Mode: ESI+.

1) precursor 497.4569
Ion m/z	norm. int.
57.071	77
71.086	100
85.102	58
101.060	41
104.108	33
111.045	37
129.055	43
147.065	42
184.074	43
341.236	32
Small ions: 104.108 C5H14NO+, 85.102 C6H13+, 71.086 C5H11+, 57.071 C4H9+. Commonly read as 104.108 (choline), though other structures fit. Observed at 6.7 min.

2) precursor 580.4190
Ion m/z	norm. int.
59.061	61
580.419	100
Composition C31H59NNaO7+; not identified further. This ion alone may not settle the call. Observed at 6.7 min.

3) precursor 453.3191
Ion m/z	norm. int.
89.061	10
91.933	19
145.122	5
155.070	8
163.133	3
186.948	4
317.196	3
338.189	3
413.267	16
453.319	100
Ion formula probably C24H46NaO6+. This scan alone may not settle the call. Observed at 6.7 min.

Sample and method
Sample origin: Homo sapiens
MS platform: Q-Exactive
Study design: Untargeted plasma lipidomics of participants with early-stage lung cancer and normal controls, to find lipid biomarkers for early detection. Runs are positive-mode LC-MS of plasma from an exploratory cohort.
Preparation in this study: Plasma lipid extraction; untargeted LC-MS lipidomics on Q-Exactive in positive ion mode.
Material: plasma
Clinical group: early-stage lung cancer
Method: positive mode LC-MS, Q-Exactive
Dataset: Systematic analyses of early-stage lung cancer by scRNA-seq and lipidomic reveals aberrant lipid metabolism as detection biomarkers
